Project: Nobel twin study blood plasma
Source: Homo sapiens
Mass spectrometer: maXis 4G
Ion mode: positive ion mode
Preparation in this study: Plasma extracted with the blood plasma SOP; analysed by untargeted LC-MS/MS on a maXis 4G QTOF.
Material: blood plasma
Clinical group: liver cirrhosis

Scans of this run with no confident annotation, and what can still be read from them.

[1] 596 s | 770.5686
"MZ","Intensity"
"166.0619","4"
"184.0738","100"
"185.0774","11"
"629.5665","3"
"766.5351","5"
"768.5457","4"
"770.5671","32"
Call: Likely formula C43H80NO8P ([M+H]+, ion C43H81NO8P+). Confidence 0.85.
Peak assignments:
  m/z 770.5671 precursor
  m/z 184.0738 C5H15NO4P+

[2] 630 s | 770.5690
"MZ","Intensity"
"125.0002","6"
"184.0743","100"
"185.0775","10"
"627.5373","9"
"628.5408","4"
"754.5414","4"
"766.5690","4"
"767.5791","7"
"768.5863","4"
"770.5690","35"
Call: Tentative composition C43H81NO8P+. Class: Glycerophospholipids. Confidence 0.88.
Peak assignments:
  m/z 770.5690 precursor
  m/z 627.5373 C41H71O4+
  m/z 184.0743 C5H15NO4P+
  m/z 125.0002 C2H6O4P+

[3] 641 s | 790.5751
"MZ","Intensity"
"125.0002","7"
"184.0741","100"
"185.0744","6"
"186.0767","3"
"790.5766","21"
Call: Probably PC O-38:7, C46H80NO7P, as [M+H]+. Confidence 0.90.
Peak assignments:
  m/z 790.5766 precursor
  m/z 184.0741 C5H15NO4P+
  m/z 125.0002 C2H6O4P+

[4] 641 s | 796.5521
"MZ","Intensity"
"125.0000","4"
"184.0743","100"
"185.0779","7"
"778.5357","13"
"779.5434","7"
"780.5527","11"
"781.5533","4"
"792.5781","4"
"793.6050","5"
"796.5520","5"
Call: Probably PC 36:5;O, C44H78NO9P, as [M+H]+. This scan alone may not settle the call. Confidence 0.83.
Peak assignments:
  m/z 796.5520 precursor
  m/z 184.0743 C5H15NO4P+
  m/z 125.0000 C2H6O4P+

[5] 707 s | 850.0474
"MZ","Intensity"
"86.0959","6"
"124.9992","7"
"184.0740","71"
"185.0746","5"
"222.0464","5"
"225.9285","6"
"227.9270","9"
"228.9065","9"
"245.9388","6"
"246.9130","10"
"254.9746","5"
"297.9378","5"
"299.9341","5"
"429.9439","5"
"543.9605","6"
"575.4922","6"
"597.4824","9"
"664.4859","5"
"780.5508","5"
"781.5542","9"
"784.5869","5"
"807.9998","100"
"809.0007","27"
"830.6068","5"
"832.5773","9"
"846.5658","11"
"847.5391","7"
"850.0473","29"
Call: Mass differences fit C3H6 to 807.9998. By mass alone: 86.0959 C5H12N+. No formula scored well. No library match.

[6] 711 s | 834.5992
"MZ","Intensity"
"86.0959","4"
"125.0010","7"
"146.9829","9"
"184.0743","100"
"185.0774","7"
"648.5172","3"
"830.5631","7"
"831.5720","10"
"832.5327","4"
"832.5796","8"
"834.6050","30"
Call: Probably PC 40:6, C48H84NO8P, as [M+H]+. This scan alone may not settle the call. Confidence 0.83.
Peak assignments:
  m/z 834.6050 precursor
  m/z 184.0743 C5H15NO4P+
  m/z 125.0010 C2H6O4P+
  m/z 86.0959 C5H12N+

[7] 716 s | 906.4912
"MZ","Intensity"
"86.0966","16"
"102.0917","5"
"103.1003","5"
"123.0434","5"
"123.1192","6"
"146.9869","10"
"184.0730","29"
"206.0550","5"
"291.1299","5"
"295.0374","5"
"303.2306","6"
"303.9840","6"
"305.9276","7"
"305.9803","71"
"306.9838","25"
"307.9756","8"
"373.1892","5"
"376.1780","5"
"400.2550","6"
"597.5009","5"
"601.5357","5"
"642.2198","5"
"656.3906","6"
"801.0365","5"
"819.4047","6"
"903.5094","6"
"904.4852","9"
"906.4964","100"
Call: By mass alone: 102.0917 C5H12NO+, 86.0966 C5H12N+. No formula scored well. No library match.

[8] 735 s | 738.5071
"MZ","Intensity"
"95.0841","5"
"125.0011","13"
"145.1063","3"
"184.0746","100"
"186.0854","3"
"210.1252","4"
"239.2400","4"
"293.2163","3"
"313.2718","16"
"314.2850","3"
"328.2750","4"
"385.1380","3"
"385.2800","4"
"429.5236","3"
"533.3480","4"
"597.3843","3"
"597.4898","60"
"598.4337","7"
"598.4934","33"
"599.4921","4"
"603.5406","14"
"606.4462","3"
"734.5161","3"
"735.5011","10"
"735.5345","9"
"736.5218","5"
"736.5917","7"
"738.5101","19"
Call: The ion is C41H73NO8P+. This scan alone may not settle the call. Confidence 0.97.
Peak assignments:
  m/z 738.5101 precursor
  m/z 597.4898 C39H65O4+
  m/z 210.1252 C8H21NO3P+
  m/z 184.0746 C5H15NO4P+
  m/z 125.0011 C2H6O4P+

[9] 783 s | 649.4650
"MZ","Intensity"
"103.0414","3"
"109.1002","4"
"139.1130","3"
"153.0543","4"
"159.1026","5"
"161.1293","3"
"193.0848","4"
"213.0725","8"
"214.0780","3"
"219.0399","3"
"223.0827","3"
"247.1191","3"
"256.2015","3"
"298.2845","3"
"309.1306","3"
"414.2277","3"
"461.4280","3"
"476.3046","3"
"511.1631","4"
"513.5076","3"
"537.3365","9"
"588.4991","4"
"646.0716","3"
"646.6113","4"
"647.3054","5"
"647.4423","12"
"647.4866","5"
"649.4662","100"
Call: By mass alone: 159.1026 C8H15O3+, 139.1130 C9H15O+. No formula scored well. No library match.

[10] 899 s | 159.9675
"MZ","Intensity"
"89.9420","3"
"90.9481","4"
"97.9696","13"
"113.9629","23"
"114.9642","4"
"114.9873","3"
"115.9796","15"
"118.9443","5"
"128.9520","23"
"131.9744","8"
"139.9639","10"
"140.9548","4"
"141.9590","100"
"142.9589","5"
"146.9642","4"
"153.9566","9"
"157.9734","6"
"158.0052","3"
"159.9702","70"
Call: Reads as inorganic or metal-containing ion. Confidence 0.65.

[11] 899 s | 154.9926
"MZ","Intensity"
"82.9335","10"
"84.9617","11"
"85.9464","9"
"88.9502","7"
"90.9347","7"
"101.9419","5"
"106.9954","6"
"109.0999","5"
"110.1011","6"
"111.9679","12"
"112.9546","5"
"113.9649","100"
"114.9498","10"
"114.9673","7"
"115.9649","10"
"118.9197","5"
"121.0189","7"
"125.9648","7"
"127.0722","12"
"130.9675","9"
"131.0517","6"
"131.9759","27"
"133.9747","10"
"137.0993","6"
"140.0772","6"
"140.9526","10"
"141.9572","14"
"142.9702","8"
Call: Reads as inorganic or metal-containing ion. Confidence 0.65.

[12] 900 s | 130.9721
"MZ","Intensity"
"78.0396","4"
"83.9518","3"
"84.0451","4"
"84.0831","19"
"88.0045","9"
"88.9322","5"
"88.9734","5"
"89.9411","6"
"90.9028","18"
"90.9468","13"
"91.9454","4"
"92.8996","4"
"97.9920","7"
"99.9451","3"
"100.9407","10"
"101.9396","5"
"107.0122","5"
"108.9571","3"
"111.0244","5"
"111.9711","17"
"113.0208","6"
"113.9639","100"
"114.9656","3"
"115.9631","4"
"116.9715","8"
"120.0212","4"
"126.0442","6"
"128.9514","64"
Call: Reads as inorganic or metal-containing ion. Confidence 0.80.

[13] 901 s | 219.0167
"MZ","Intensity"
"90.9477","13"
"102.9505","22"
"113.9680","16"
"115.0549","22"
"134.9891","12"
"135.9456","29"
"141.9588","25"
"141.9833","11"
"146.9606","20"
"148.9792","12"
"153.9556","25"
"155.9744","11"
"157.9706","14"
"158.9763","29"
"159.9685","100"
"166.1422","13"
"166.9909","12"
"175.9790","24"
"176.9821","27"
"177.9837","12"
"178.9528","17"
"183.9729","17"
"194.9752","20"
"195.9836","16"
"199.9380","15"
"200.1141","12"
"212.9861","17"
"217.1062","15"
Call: Reads as inorganic or metal-containing ion. Confidence 0.65.

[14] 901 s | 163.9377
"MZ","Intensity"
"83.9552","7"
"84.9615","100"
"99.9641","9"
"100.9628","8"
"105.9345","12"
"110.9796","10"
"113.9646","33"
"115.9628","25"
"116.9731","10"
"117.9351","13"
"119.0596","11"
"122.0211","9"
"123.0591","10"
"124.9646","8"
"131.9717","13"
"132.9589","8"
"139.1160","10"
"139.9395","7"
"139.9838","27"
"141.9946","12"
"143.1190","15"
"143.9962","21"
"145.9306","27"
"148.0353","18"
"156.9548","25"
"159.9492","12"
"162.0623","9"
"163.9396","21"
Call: Reads as inorganic or metal-containing ion. Confidence 0.65.
